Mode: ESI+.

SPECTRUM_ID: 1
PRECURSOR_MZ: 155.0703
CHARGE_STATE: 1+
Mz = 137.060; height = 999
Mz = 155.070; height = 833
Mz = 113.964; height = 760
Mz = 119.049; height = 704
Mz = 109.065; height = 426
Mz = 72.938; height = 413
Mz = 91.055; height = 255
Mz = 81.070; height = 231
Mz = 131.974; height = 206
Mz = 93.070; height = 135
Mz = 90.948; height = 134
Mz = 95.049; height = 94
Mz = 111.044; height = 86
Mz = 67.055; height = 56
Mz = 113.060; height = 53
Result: Fragments with one fitting formula: 113.060 C6H9O2+, 111.044 C6H7O2+, 109.065 C7H9O+, 95.049 C6H7O+, 93.070 C7H9+, 91.055 C7H7+, 81.070 C6H9+, 67.055 C5H7+. Often a marker: 91.055 (benzyl or tropylium); isomers are possible. No confident formula. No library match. It comes off at 1.1 min.

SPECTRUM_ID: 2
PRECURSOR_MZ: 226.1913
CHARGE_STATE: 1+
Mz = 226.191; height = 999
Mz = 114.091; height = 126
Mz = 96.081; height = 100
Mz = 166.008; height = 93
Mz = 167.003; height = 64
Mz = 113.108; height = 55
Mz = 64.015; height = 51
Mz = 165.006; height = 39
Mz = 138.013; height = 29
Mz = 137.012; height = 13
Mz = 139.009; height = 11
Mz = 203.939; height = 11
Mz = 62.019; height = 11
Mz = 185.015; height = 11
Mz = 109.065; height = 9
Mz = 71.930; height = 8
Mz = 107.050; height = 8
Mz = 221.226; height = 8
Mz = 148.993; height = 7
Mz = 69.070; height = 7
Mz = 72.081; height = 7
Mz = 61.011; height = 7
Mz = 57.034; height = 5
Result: Fragments with one fitting formula: 114.091 C6H12NO+, 113.108 C6H13N2+, 109.065 C7H9O+, 96.081 C6H10N+, 69.070 C5H9+. No confident formula. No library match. It comes off at 1.1 min.

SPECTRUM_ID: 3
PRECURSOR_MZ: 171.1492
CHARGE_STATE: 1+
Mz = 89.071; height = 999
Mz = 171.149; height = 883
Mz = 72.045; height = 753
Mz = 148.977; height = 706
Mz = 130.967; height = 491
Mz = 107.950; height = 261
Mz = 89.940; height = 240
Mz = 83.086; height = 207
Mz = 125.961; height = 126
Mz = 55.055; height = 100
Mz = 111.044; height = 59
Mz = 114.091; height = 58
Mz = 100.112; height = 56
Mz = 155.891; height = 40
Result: Fragments with one fitting formula: 114.091 C6H12NO+, 100.112 C6H14N+, 89.071 C3H9N2O+, 83.086 C6H11+, 72.045 C3H6NO+. No confident formula. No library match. It comes off at 1.1 min.

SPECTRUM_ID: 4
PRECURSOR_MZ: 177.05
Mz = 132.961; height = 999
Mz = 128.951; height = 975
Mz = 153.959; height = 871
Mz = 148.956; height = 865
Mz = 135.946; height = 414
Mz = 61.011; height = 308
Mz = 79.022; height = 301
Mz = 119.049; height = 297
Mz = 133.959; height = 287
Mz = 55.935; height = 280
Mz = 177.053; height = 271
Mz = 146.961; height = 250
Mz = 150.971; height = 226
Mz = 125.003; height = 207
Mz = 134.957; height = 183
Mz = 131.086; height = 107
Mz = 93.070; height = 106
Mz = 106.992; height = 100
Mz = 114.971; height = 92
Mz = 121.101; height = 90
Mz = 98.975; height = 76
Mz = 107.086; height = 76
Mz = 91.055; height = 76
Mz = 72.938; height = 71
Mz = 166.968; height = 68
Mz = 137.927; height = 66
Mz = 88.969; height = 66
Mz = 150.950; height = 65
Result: Fragments with one fitting formula: 91.055 C7H7+. No confident formula. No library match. It comes off at 1.1 min.

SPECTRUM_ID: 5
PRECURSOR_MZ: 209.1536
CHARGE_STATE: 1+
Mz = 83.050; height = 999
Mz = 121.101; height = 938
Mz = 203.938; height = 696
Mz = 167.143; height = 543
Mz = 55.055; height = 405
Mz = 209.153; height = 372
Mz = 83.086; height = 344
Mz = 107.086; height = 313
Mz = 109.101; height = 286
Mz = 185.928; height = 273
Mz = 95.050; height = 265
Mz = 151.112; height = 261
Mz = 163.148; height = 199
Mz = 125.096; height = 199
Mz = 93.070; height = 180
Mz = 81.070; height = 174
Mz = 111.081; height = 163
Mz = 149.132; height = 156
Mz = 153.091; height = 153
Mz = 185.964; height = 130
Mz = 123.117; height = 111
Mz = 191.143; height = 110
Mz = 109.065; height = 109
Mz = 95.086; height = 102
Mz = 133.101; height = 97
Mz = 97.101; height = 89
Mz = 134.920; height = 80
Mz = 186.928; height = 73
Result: Fragments with one fitting formula: 167.143 C11H19O+, 151.112 C10H15O+, 149.132 C11H17+, 133.101 C10H13+, 125.096 C8H13O+, 123.117 C9H15+, 111.081 C7H11O+, 109.101 C8H13+, 109.065 C7H9O+, 107.086 C8H11+, 97.101 C7H13+, 95.086 C7H11+, 95.050 C6H7O+, 93.070 C7H9+, 83.086 C6H11+, 83.050 C5H7O+, 81.070 C6H9+. No confident formula. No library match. It comes off at 1.1 min.

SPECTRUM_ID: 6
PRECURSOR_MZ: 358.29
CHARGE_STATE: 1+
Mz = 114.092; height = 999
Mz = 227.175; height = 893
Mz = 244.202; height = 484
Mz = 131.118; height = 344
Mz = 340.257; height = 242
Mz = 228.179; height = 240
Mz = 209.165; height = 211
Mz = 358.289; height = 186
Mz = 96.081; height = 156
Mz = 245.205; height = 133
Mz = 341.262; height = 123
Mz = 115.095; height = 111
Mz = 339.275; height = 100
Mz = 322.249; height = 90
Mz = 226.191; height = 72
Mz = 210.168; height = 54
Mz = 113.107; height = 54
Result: C18H37N4O3+; most likely C18H36N4O3 as [M+H]+. No structure assigned. What was isolated is the M+1 isotope of that ion. Confidence 0.86. It comes off at 1.1 min.

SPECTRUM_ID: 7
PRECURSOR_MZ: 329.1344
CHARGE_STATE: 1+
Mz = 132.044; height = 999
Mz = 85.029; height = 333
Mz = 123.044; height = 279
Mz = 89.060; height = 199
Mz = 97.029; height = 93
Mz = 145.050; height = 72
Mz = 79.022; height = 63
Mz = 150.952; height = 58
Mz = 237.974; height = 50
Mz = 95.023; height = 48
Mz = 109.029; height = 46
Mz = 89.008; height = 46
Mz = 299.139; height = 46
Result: Fragments with one fitting formula: 145.050 C6H9O4+, 123.044 C7H7O2+, 97.029 C5H5O2+, 89.060 C4H9O2+, 85.029 C4H5O2+. Often a marker: 89.060 (polyethylene glycol unit); isomers are possible. No confident formula. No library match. It comes off at 1.1 min.

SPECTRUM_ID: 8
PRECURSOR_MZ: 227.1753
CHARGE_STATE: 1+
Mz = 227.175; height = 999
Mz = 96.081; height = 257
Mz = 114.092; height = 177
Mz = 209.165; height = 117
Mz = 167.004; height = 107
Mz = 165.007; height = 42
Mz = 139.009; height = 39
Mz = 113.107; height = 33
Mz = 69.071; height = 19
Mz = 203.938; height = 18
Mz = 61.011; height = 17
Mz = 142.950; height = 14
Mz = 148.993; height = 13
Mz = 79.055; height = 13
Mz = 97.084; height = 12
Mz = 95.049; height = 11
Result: Possibly a dimer of the ion at 114.092. Fragments with one fitting formula: 114.092 C6H12NO+, 113.107 C6H13N2+, 96.081 C6H10N+. No confident formula. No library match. It comes off at 1.1 min.

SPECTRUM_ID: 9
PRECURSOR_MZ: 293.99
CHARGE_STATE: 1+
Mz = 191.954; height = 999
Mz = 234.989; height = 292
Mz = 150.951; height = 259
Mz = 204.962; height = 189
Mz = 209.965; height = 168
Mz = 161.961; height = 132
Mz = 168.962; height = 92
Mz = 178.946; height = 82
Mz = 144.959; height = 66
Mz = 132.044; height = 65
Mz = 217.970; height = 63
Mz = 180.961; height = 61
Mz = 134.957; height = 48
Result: Reads as inorganic or metal-containing ion. Confidence 0.80. It comes off at 1.1 min.

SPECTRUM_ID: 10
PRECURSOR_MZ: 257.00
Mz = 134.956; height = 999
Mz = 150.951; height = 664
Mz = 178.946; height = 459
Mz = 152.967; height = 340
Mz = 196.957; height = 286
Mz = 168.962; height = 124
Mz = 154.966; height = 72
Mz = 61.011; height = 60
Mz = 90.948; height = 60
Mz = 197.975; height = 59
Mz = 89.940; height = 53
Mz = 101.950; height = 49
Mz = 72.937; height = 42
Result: Reads as inorganic or metal-containing ion. Confidence 0.80. It comes off at 1.1 min.

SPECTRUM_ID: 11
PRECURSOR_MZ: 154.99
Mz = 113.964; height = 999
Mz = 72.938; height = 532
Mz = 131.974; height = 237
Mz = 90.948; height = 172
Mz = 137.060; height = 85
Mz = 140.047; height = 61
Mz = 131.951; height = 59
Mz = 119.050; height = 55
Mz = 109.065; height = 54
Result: Reads as inorganic or metal-containing ion. Confidence 0.80. It comes off at 1.2 min.

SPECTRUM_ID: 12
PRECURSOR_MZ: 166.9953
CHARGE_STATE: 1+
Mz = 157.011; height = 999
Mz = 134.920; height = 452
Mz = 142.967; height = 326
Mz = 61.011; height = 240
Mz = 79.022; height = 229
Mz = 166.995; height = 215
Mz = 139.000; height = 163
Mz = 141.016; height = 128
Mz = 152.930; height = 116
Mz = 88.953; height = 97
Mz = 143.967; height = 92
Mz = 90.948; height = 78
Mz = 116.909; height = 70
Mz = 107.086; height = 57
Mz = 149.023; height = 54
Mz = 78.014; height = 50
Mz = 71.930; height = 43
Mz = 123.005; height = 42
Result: No confident formula. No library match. It comes off at 1.2 min.

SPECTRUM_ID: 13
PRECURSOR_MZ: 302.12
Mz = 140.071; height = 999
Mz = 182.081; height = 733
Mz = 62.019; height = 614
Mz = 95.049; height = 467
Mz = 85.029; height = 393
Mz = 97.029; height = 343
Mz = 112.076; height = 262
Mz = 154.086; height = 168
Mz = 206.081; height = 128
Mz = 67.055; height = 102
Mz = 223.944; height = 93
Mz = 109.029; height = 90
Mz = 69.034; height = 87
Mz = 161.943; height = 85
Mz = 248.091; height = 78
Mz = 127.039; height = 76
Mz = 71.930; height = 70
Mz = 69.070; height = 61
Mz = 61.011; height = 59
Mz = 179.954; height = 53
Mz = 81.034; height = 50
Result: Fragments with one fitting formula: 140.071 C7H10NO2+, 112.076 C6H10NO+, 109.029 C6H5O2+, 97.029 C5H5O2+, 95.049 C6H7O+, 85.029 C4H5O2+, 81.034 C5H5O+, 69.070 C5H9+, 69.034 C4H5O+, 67.055 C5H7+. No confident formula. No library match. It comes off at 1.2 min.

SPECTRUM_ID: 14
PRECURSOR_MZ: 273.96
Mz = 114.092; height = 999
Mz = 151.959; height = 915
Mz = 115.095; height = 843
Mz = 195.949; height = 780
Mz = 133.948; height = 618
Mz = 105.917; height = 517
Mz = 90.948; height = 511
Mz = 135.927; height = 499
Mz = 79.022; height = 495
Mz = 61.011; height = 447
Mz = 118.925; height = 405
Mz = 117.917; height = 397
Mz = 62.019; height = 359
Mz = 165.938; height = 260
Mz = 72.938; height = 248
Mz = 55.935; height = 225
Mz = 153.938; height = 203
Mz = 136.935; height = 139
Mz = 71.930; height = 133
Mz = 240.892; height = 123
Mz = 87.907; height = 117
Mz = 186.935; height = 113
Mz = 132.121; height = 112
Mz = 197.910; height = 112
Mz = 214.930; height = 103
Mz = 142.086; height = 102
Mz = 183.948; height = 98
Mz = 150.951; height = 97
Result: Reads as inorganic or metal-containing ion. Confidence 0.80. It comes off at 1.2 min.

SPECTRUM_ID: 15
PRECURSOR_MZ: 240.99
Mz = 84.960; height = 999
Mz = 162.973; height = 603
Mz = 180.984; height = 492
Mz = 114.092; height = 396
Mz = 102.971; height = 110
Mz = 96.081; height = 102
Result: Reads as inorganic or metal-containing ion. A better scan would help confirm this. Confidence 0.78. It comes off at 1.2 min.

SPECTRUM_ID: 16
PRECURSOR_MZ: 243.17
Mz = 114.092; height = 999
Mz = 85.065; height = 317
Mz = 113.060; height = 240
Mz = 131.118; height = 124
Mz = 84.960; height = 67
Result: Fragments with one fitting formula: 131.118 C6H15N2O+, 114.092 C6H12NO+, 113.060 C6H9O2+, 85.065 C5H9O+. No confident formula. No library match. It comes off at 1.2 min.

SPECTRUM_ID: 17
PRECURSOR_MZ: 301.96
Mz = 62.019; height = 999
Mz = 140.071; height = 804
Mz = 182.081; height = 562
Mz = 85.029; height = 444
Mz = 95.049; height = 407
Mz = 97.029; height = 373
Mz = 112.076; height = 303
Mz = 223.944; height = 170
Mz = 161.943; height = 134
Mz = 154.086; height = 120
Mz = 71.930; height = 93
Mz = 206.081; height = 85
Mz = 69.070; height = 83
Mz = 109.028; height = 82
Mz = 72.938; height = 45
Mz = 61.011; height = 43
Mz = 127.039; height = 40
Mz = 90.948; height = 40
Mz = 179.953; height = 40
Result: Reads as inorganic or metal-containing ion. A better scan would help confirm this. Confidence 0.78. It comes off at 1.2 min.

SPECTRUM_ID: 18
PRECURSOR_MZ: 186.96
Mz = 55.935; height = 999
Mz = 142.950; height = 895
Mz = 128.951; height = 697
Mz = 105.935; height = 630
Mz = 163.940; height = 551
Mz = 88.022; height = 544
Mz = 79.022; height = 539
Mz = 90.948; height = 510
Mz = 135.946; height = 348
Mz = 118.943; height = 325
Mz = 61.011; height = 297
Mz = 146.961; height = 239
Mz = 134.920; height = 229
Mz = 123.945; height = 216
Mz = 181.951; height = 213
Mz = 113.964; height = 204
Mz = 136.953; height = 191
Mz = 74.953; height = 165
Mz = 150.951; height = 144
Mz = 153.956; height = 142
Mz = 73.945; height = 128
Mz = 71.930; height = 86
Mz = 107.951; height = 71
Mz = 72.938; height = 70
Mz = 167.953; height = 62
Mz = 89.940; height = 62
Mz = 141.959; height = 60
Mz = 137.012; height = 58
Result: Reads as inorganic or metal-containing ion. Confidence 0.80. It comes off at 1.2 min.

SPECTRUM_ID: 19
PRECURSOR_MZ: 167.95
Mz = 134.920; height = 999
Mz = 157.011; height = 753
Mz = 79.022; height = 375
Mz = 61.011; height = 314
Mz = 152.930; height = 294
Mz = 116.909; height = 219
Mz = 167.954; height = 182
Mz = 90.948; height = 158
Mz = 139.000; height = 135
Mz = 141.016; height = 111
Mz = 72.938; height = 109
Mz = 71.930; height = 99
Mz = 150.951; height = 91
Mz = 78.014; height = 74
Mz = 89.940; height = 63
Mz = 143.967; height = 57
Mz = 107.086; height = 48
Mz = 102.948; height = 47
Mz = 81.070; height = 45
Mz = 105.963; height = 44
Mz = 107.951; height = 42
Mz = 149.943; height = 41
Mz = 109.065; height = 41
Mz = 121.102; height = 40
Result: Reads as inorganic or metal-containing ion. Confidence 0.80. It comes off at 1.3 min.

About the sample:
Sample origin: Euphorbiaceae
Instrument: Q-Exactive Plus
Preparation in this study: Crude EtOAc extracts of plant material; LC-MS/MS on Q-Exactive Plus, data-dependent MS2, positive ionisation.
Setting: New Caledonia
Material: plant crude extract
Method: Q-Exactive Plus, ddMS2, positive mode
Extract: ethyl acetate
Project: New Caledonian Euphorbiaceae part2
Accession: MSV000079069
